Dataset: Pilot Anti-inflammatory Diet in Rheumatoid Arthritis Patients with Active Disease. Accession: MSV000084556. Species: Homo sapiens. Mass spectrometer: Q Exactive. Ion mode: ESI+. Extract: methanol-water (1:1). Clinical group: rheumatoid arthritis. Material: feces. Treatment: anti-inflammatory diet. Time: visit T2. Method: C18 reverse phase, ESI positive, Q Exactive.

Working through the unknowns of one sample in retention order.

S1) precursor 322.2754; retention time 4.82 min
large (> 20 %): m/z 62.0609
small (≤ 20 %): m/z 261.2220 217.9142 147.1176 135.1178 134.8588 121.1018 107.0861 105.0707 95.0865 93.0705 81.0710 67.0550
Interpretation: A weak lead: NAE 18:3, C20H35NO2, [M+H]+. Estimated probability 0.94.
Peak assignments: 261.2220 = C18H29O+ (loss of C2H7NO); 147.1176 = C11H15+; 135.1178 = C10H15+; 121.1018 = C9H13+; 107.0861 = C8H11+; 105.0707 = C8H9+; 95.0865 = C7H11+; 93.0705 = C7H9+; 81.0710 = C6H9+; 67.0550 = C5H7+; 62.0609 = C2H8NO+

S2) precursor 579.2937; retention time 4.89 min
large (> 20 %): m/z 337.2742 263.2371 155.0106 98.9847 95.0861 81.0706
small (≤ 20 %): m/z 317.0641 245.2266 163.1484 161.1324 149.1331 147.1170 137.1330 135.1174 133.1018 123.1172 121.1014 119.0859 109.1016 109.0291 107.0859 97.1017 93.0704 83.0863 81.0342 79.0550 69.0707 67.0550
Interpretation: Tentative composition C27H48O11P+. Likely class: Glycerophospholipids. Estimated probability 0.81.
Peak assignments: 337.2742 = C21H37O3+; 317.0641 = C9H18O10P+; 263.2371 = C18H31O+; 245.2266 = C18H29+; 163.1484 = C12H19+; 161.1324 = C12H17+; 155.0106 = C3H8O5P+; 149.1331 = C11H17+; 147.1170 = C11H15+; 137.1330 = C10H17+; 135.1174 = C10H15+; 133.1018 = C10H13+; 123.1172 = C9H15+; 121.1014 = C9H13+; 119.0859 = C9H11+; 109.1016 = C8H13+; 109.0291 = C6H5O2+; 107.0859 = C8H11+; 98.9847 = H4O4P+; 97.1017 = C7H13+; 95.0861 = C7H11+; 93.0704 = C7H9+; 83.0863 = C6H11+; 81.0706 = C6H9+; 81.0342 = C5H5O+; 79.0550 = C6H7+; 69.0707 = C5H9+; 67.0550 = C5H7+

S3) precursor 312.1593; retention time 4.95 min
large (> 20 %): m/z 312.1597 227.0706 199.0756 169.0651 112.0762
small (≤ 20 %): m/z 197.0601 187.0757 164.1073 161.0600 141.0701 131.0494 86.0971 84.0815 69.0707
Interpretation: [M+H]+ of C19H21NO3, probably Piperettine, O=C(C=CC=CC=Cc1ccc2c(c1)OCO2)N1CCCCC1. Likely class: Benzodioxoles. Estimated probability 0.72.
Peak assignments: 312.1597 = precursor; 227.0706 = C14H11O3+ (*C(=O)C=CC=CC=Cc1ccc2c(c1)OCO2); 199.0756 = C13H11O2+ (*C=CC=CC=Cc1ccc2c(c1)OCO2); 197.0601 = C13H9O2+; 169.0651 = C12H9O+; 164.1073 = C10H14NO+ (*C=CC=CC(=O)N1CCCCC1); 161.0600 = C10H9O2+; 141.0701 = C11H9+; 131.0494 = C9H7O+; 112.0762 = C6H10NO+ (*C(=O)N1CCCCC1); 86.0971 = C5H12N+ (*N1CCCCC1); 84.0815 = C5H10N+ tetrahydropyridinium (piperidine type); 69.0707 = C5H9+
Possible structures for C19H21NO3 [M+H]+ (probability): Piperettine, O=C(C=CC=CC=Cc1ccc2c(c1)OCO2)N1CCCCC1 (0.72); not listed (0.28)

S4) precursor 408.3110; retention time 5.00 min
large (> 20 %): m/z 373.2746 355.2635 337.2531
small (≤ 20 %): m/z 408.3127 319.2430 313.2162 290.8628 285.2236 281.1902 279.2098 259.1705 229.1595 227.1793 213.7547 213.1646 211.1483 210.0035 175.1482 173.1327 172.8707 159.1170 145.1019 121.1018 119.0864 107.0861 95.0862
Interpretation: Likely 7alpha-hydroxy-3-oxo-5beta-cholan-24-oate, CC(CCC(=O)O)C1CCC2C3C(O)CC4CC(=O)CCC4(C)C3CCC12C or a close isomer (C24H38O4, [M+NH4]+). Likely class: Steroids and steroid derivatives. Estimated probability 0.83.
Peak assignments: 408.3127 = precursor; 373.2746 = C24H37O3+ (loss of H2O + NH3); 355.2635 = C24H35O2+ (loss of 2 H2O + NH3); 337.2531 = C24H33O+ (loss of H9NO3); 319.2430 = C24H31+ (loss of H11NO4); 213.1646 = C16H21+; 159.1170 = C12H15+
Possible structures for C24H38O4 [M+NH4]+ (probability): 12alpha-hydroxy-3-oxo-5beta-cholan-24-oate, CC(CCC(=O)O)C1CCC2C3CCC4CC(=O)CCC4(C)C3CC(O)C12C (0.28); 7alpha-hydroxy-3-oxo-5beta-cholan-24-oate, CC(CCC(=O)O)C1CCC2C3C(O)CC4CC(=O)CCC4(C)C3CCC12C (0.21); CC(CCC(=O)O)C1CCC2C3CC(=O)C4CC(O)CCC4(C)C3CCC12C (0.03); not listed (0.48)

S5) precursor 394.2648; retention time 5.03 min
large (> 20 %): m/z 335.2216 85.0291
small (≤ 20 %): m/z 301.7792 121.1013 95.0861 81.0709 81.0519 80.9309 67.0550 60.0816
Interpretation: Tentative composition C21H38NaO5+. The selected precursor is its M+1 isotope peak. Estimated probability 0.57.

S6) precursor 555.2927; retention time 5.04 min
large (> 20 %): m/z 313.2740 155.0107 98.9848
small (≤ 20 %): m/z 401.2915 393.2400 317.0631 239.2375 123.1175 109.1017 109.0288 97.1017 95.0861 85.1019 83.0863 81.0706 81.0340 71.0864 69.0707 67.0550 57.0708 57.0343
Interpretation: Probably LPI 16:0, C25H49O12P, as [M+H-H2O]+. Estimated probability 0.83.
Peak assignments: 313.2740 = C19H37O3+; 239.2375 = C16H31O+; 155.0107 = C3H8O5P+; 123.1175 = C9H15+; 109.1017 = C8H13+; 109.0288 = C6H5O2+; 98.9848 = H4O4P+; 97.1017 = C7H13+; 95.0861 = C7H11+; 85.1019 = C6H13+; 83.0863 = C6H11+; 81.0706 = C6H9+; 71.0864 = C5H11+; 69.0707 = C5H9+; 57.0708 = C4H9+

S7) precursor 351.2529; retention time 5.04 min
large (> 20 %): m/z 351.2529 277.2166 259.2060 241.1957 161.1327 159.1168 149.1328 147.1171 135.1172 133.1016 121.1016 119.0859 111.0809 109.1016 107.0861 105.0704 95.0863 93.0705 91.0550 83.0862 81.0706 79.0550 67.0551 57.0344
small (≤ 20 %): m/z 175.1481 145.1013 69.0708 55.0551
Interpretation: C21H35O4+; most likely C21H34O4 as [M+H]+. No structure assigned. Estimated probability 0.92.
Peak assignments: 351.2529 = precursor; 277.2166 = C18H29O2+ (loss of C3H6O2); 259.2060 = C18H27O+ (loss of C3H8O3); 241.1957 = C18H25+; 175.1481 = C13H19+; 161.1327 = C12H17+; 159.1168 = C12H15+; 149.1328 = C11H17+; 147.1171 = C11H15+; 145.1013 = C11H13+; 135.1172 = C10H15+; 133.1016 = C10H13+; 121.1016 = C9H13+; 119.0859 = C9H11+; 111.0809 = C7H11O+; 109.1016 = C8H13+; 107.0861 = C8H11+; 105.0704 = C8H9+; 95.0863 = C7H11+; 93.0705 = C7H9+; 91.0550 = C7H7+; 83.0862 = C6H11+; 81.0706 = C6H9+; 79.0550 = C6H7+; 69.0708 = C5H9+; 67.0551 = C5H7+; 57.0344 = C3H5O+; 55.0551 = C4H7+

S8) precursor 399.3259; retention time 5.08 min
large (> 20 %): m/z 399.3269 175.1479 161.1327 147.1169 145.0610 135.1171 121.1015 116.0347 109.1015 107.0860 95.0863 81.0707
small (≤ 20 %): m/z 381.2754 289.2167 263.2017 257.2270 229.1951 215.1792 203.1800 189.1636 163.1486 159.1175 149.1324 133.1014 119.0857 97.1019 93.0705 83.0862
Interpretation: Ion formula C27H43O2+; adduct and structure open. Likely class: Steroids and steroid derivatives. Estimated probability 1.00.
Peak assignments: 399.3269 = precursor; 289.2167 = C19H29O2+; 263.2017 = C17H27O2+; 257.2270 = C19H29+; 229.1951 = C17H25+; 215.1792 = C16H23+; 203.1800 = C15H23+; 189.1636 = C14H21+; 175.1479 = C13H19+; 163.1486 = C12H19+; 161.1327 = C12H17+; 159.1175 = C12H15+; 149.1324 = C11H17+; 147.1169 = C11H15+; 135.1171 = C10H15+; 133.1014 = C10H13+; 121.1015 = C9H13+; 119.0857 = C9H11+; 109.1015 = C8H13+; 107.0860 = C8H11+; 97.1019 = C7H13+; 95.0863 = C7H11+; 93.0705 = C7H9+; 83.0862 = C6H11+; 81.0707 = C6H9+
Possible structures (probability): 3beta,7beta-Dihydroxy-5beta-cholestan-26-oic acid, CC(CCCC(C)C1CCC2C3C(O)CC4CC(O)CCC4(C)C3CCC12C)C(=O)O as [M+H-2H2O]+ (0.11); 3-hydroxy-5-cholestenoic acid, CC(CCCC(C)C1CCC2C3CC=C4CC(O)CCC4(C)C3CCC12C)C(=O)O as [M+H-H2O]+ (0.10); not listed (0.79)
